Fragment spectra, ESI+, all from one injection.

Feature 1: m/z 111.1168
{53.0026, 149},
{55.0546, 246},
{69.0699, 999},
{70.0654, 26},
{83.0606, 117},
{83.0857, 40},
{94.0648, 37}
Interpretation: By mass alone: 69.0699 C5H9+, 55.0546 C4H7+. No formula scored well. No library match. Observed at 5.0 min.

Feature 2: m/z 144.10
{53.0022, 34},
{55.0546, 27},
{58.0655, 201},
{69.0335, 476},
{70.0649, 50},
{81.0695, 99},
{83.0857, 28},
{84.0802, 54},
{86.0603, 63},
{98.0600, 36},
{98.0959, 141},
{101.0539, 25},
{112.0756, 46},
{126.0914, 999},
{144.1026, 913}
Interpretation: By mass alone: 126.0914 C7H12NO+, 98.0959 C6H12N+, 86.0603 C4H8NO+, 81.0695 C6H9+, 69.0335 C4H5O+. No formula scored well. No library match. Observed at 5.0 min.

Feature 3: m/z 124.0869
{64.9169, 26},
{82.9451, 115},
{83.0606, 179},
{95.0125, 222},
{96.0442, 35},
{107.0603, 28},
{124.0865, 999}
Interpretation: By mass alone: 107.0603 C6H7N2+, 83.0606 C4H7N2+. No formula scored well. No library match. Observed at 5.0 min.

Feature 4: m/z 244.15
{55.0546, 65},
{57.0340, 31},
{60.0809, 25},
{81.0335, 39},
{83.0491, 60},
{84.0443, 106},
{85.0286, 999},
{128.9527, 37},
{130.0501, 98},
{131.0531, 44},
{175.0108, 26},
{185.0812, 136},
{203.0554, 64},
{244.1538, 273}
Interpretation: By mass alone: 55.0546 C4H7+. No formula scored well. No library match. Observed at 5.0 min.

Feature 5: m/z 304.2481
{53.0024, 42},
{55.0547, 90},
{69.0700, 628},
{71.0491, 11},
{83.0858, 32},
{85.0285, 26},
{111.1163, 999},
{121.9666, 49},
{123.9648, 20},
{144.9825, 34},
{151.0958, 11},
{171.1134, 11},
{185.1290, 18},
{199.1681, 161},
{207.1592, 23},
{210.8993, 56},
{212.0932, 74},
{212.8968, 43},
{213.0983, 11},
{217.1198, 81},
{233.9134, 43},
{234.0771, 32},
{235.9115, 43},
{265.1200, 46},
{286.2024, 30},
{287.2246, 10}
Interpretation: By mass alone: 111.1163 C8H15+, 69.0700 C5H9+, 55.0547 C4H7+. No formula scored well. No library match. Observed at 5.0 min.

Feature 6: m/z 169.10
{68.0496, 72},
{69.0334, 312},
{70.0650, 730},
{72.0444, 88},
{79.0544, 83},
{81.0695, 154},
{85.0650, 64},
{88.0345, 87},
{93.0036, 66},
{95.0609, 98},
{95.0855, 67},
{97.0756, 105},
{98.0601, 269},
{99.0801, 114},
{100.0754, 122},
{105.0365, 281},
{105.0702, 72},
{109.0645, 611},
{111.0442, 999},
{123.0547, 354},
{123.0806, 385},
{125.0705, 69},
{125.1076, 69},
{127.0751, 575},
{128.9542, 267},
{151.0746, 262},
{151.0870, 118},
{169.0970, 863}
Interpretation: By mass alone: 105.0702 C8H9+, 95.0855 C7H11+, 81.0695 C6H9+, 79.0544 C6H7+. No formula scored well. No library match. Observed at 5.0 min.

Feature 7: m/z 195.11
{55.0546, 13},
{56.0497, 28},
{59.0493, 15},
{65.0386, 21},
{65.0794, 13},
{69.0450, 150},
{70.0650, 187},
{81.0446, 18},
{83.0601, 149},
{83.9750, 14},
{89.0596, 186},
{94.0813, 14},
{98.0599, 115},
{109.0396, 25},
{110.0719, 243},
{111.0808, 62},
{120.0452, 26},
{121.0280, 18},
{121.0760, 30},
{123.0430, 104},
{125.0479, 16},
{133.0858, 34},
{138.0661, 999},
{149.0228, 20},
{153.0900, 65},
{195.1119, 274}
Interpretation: By mass alone: 138.0661 C6H8N3O+, 89.0596 C4H9O2+, 83.0601 C4H7N2+, 70.0650 C4H8N+, 69.0450 C3H5N2+. No formula scored well. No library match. Observed at 5.0 min.

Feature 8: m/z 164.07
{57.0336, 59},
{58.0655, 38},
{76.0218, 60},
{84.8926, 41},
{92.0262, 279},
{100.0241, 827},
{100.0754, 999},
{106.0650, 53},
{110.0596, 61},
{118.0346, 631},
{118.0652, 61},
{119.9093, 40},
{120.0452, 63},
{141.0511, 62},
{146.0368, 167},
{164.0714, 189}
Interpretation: By mass alone: 118.0652 C8H8N+, 110.0596 C6H8NO+, 106.0650 C7H8N+, 100.0754 C5H10NO+, 57.0336 C3H5O+. No formula scored well. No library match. Observed at 5.0 min.

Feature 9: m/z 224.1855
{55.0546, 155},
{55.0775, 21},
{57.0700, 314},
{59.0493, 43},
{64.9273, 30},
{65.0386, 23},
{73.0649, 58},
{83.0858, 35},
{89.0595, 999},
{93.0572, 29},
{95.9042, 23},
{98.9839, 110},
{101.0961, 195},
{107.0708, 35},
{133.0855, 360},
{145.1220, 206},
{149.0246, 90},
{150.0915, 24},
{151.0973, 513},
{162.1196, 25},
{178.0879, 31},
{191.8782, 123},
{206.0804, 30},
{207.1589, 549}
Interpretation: No formula scored well. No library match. Observed at 5.1 min.

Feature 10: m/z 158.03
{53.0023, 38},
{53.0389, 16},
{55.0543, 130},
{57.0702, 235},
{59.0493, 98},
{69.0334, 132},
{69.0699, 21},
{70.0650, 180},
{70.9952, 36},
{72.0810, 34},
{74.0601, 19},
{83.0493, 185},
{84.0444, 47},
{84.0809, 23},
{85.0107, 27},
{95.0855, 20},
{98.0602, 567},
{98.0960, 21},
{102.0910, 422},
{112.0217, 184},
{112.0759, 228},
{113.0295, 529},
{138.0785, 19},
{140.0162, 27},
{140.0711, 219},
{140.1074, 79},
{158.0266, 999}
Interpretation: No formula scored well. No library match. Observed at 5.1 min.

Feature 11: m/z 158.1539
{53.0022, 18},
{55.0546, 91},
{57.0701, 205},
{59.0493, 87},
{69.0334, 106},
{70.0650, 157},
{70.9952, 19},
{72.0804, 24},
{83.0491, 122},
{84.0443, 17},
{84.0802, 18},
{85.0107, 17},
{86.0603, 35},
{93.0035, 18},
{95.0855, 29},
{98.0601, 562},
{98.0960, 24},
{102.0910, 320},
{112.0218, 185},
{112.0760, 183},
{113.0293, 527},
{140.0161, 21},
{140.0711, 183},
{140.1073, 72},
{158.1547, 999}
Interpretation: By mass alone: 102.0910 C5H12NO+, 70.0650 C4H8N+, 59.0493 C3H7O+, 57.0701 C4H9+, 55.0546 C4H7+. No formula scored well. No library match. Observed at 5.1 min.

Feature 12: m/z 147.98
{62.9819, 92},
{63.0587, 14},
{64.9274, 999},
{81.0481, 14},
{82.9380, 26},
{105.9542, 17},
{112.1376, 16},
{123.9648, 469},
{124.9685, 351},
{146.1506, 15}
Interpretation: Likely inorganic or metal-containing ion. Estimated probability 0.80. Observed at 5.1 min.

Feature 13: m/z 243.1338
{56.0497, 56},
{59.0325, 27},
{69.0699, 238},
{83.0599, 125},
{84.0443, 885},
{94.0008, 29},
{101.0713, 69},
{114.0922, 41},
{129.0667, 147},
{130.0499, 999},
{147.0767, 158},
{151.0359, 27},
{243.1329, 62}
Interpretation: By mass alone: 147.0767 C5H11N2O3+, 130.0499 C5H8NO3+, 84.0443 C4H6NO+, 83.0599 C4H7N2+, 69.0699 C5H9+. No formula scored well. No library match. Observed at 5.1 min.

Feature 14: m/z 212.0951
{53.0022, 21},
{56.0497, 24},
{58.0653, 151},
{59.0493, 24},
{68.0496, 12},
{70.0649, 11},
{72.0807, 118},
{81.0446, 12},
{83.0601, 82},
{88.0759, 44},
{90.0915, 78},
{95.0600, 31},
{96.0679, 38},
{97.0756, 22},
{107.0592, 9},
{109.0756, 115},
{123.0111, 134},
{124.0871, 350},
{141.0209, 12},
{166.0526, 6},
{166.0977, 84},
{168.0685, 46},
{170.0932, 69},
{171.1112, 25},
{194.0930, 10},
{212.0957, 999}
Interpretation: By mass alone: 124.0871 C6H10N3+, 109.0756 C6H9N2+, 83.0601 C4H7N2+, 72.0807 C4H10N+, 58.0653 C3H8N+. No formula scored well. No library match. Observed at 5.1 min.

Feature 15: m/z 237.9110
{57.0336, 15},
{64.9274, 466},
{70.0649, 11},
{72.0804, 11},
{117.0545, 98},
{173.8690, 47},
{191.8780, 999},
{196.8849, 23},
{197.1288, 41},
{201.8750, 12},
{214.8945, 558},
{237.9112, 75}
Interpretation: Likely inorganic or metal-containing ion. Estimated probability 0.80. Observed at 5.1 min.

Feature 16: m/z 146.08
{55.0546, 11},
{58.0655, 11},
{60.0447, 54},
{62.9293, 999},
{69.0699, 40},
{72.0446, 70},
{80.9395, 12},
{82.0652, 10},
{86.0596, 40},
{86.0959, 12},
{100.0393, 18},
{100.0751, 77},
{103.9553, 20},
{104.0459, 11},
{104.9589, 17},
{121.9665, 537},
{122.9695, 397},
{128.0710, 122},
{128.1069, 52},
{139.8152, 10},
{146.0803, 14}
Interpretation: By mass alone: 128.0710 C6H10NO2+, 72.0446 C3H6NO+, 60.0447 C2H6NO+. No formula scored well. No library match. Observed at 5.1 min.

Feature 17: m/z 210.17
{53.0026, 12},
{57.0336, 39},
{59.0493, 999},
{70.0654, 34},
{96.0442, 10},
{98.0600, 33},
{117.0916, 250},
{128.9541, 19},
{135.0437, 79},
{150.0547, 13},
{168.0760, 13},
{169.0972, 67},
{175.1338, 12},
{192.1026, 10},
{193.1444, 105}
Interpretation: No formula scored well. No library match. Observed at 5.1 min.

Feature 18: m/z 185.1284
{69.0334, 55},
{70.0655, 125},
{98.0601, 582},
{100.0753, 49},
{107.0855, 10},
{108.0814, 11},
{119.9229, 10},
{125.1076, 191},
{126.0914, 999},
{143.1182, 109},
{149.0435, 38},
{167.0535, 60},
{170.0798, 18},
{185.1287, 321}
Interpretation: By mass alone: 143.1182 C7H15N2O+, 126.0914 C7H12NO+, 125.1076 C7H13N2+, 98.0601 C5H8NO+, 70.0655 C4H8N+. No formula scored well. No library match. Observed at 5.1 min.

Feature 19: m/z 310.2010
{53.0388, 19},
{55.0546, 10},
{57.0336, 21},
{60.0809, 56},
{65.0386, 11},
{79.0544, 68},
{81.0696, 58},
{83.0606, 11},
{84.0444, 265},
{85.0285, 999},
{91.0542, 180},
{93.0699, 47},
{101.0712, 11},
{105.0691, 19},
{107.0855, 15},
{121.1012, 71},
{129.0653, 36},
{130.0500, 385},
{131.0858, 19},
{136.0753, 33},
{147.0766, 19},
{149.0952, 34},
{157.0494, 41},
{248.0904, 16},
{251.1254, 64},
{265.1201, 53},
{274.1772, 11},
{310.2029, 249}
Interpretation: By mass alone: 130.0500 C5H8NO3+, 121.1012 C9H13+, 91.0542 C7H7+, 85.0285 C4H5O2+, 84.0444 C4H6NO+. No formula scored well. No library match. Observed at 5.1 min.

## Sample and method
Sample origin: Homo sapiens
Mass spectrometer: Q Exactive
Preparation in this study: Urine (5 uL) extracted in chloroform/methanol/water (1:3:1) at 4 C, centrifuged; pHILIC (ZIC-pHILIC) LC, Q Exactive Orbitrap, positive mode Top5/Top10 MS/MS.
Material: urine
Clinical group: resistant hypertension patients
Extract: chloroform/methanol/water (1:3:1)
Smoking: ExSmoker
Method: pHILIC, Q Exactive, positive mode MS/MS
Dataset: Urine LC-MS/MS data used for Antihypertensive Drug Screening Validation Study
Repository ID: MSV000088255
